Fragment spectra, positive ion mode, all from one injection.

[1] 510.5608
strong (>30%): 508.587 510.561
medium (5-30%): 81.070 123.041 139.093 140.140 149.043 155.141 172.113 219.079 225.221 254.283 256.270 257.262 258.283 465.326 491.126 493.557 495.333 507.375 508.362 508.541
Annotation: Ion formula probably C34H72NO+. A better scan would help confirm this. Much of the strong signal is not assigned to this ion. Eluted at 9.8 min.

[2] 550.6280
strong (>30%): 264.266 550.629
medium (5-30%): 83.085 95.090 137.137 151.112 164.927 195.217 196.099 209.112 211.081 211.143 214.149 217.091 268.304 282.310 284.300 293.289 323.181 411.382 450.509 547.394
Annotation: Ion formula probably C38H80N+. Much of the strong signal is not assigned to this ion. Eluted at 9.9 min.

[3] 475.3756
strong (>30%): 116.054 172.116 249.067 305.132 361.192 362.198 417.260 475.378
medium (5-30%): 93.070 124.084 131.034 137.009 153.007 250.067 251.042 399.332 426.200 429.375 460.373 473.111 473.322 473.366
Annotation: Small ions: 93.070 C7H9+. No formula scored well. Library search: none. Eluted at 10.0 min.

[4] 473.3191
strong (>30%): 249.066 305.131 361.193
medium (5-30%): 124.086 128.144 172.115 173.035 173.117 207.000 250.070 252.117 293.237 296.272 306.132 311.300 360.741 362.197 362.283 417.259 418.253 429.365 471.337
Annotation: Ion formula probably C29H46O3P+. A better scan would help confirm this. (p = 0.75). Eluted at 10.0 min.
Candidates for C29H45O3P [M+H]+, with the chance of each: CC(C)(C)c1ccc(OP(C)(=O)Oc2ccc(C(C)(C)C)cc2C(C)(C)C)c(C(C)(C)C)c1: 16%; bis(2,4-ditert-butylphenyl) methyl phosphite, COP(Oc1ccc(C(C)(C)C)cc1C(C)(C)C)Oc1ccc(C(C)(C)C)cc1C(C)(C)C: 9%; Cc1cc(C(C)(C)C)c(OP(O)Oc2ccc(C(C)(C)C)cc2C(C)(C)C)c(C(C)(C)C)c1: 7%; none of these: 68%

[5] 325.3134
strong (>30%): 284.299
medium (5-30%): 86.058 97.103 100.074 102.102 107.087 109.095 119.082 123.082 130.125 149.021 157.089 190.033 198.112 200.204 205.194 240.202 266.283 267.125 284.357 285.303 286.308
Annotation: Small ions: 107.087 C8H11+, 102.102 C4H12N3+. No formula scored well. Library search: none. Eluted at 10.2 min.

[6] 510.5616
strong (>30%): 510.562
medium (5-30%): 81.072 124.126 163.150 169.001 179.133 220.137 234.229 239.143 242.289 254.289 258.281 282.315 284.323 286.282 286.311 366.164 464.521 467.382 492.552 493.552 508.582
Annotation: Losses from the precursor: H2O to 492.552, C2H6O to 464.521. Ion formula probably C34H72NO+. A better scan would help confirm this. Eluted at 10.8 min.

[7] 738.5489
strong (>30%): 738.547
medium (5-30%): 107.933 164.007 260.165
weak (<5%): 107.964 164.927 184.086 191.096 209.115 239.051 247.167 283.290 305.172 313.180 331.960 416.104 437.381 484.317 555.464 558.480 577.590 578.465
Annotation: Probably HexCer 34:1;O3, C40H77NO9, as [M+Na]+. Another ion of the same compound would help confirm this. (p = 0.74). Eluted at 10.9 min.

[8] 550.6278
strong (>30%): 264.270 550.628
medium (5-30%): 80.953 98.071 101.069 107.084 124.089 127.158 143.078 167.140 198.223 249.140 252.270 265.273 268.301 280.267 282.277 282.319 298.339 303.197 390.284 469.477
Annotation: Ion formula probably C38H80N+. Eluted at 11.0 min.

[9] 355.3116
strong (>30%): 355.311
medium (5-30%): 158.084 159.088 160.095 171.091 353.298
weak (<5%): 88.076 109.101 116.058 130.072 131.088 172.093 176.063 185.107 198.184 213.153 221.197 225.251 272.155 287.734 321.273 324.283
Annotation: Ion formula probably C24H39N2+. Eluted at 11.0 min.

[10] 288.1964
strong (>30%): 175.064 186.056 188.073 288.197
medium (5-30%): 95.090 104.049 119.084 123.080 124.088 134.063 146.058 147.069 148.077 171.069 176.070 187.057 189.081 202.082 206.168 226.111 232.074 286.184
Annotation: Composition C18H26NO2+; not identified further. Eluted at 11.3 min.

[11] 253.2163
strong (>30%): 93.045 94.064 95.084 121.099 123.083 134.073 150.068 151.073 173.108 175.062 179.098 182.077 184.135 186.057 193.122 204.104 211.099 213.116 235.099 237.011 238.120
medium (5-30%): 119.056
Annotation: Ion formula probably C16H29O2+. Much of the strong signal is not assigned to this ion. Eluted at 11.4 min.

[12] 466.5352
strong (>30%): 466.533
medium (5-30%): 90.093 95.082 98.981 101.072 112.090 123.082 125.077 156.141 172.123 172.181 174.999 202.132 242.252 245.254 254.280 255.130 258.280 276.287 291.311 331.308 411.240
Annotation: Ion formula probably C32H68N+. Eluted at 11.5 min.

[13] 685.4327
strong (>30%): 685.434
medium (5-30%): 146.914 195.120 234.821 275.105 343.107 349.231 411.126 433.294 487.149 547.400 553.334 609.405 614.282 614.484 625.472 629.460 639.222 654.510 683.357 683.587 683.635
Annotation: Ion formula probably C42H63NaO4P+. Another ion of the same compound would help confirm this. Eluted at 11.7 min.

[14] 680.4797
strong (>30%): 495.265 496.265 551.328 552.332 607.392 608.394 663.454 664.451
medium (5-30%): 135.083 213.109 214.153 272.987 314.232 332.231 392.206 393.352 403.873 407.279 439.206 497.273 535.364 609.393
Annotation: Losses from the precursor: NH3 to 663.454. Ion formula probably C42H67NO4P+. (p = 0.55). Eluted at 11.7 min.
Candidates for C42H63O4P [M+NH4]+, with the chance of each: Tris(2,4-di-tert-butylphenyl)phosphate, CC(C)(C)c1ccc(OP(=O)(Oc2ccc(C(C)(C)C)cc2C(C)(C)C)Oc2ccc(C(C)(C)C)cc2C(C)(C)C)c(C(C)(C)C)c1: 30%; none of these: 70%

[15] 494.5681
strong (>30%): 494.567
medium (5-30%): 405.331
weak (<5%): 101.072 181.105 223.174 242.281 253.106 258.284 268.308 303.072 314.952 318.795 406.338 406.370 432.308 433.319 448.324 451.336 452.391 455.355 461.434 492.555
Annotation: Ion formula probably C34H72N+. A better scan would help confirm this. Eluted at 11.8 min.

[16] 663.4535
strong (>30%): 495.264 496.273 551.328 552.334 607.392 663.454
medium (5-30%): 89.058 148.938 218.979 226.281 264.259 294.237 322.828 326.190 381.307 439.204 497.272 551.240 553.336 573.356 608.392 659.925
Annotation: Losses from the precursor: C4H8 to 607.392. [M+H]+ of C42H63O4P; a weak lead is Tris(2,4-di-tert-butylphenyl)phosphate, CC(C)(C)c1ccc(OP(=O)(Oc2ccc(C(C)(C)C)cc2C(C)(C)C)Oc2ccc(C(C)(C)C)cc2C(C)(C)C)c(C(C)(C)C)c1 or something close to it. Likely class: Organic phosphoric acids and derivatives. (p = 0.57). Eluted at 11.8 min.
Candidates for C42H63O4P [M+H]+, with the chance of each: Tris(2,4-di-tert-butylphenyl)phosphate, CC(C)(C)c1ccc(OP(=O)(Oc2ccc(C(C)(C)C)cc2C(C)(C)C)Oc2ccc(C(C)(C)C)cc2C(C)(C)C)c(C(C)(C)C)c1: 49%; tris(2,6-ditert-butylphenyl) phosphate, CC(C)(C)c1cccc(C(C)(C)C)c1OP(=O)(Oc1c(C(C)(C)C)cccc1C(C)(C)C)Oc1c(C(C)(C)C)cccc1C(C)(C)C: 5%; none of these: 46%

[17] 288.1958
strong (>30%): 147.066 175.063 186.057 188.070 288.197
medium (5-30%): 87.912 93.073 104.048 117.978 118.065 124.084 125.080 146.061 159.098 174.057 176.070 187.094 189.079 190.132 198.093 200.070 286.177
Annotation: Composition C18H26NO2+; not identified further. Eluted at 11.9 min.

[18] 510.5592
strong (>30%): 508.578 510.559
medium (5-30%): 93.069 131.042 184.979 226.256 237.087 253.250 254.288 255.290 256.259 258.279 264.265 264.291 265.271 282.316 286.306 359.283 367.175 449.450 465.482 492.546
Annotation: Losses from the precursor: H2O to 492.546. Composition C34H72NO+; not identified further. A better scan would help confirm this. Eluted at 11.9 min.

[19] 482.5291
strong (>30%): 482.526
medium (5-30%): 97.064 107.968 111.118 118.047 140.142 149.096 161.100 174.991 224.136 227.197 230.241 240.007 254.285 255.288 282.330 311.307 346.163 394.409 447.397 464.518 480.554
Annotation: Losses from the precursor: H2O to 464.518. Composition C32H68NO+; not identified further. A better scan would help confirm this. Much of the strong signal is not assigned to this ion. Eluted at 11.9 min.

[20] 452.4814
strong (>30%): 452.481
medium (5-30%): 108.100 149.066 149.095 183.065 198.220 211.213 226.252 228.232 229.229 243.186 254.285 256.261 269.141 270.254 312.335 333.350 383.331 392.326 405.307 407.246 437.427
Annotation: Ion formula probably C30H62NO+. A better scan would help confirm this. Eluted at 12.4 min.

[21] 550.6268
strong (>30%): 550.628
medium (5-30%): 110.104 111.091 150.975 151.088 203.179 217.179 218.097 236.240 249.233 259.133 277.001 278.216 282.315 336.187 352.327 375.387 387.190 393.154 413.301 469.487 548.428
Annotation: Ion formula probably C38H80N+. A better scan would help confirm this. Eluted at 12.6 min.

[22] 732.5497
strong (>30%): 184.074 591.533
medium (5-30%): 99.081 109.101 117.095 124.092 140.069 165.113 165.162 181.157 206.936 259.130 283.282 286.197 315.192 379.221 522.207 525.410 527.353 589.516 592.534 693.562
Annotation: Losses from the precursor: C2H8NO4P to 591.533. Ion formula probably C40H79NO8P+. Eluted at 12.6 min.

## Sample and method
Organism or sample type: Pseudomonas aeruginosa
Instrument: maXis
Study design: Pseudomonas aeruginosa strains were grown as cultures with or without bicarbonate, and the agar medium was sampled at positions through its depth and width (3D sectioning) for metabolomics. The design compares several strains (PAO1, PA14, and two cystic fibrosis isolates) with and without bicarbonate, along with medium controls.
Strain: PAO1
Treatment: no bicarbonate (control)
Dataset: Bicarbonate and Pseudomonas 3D
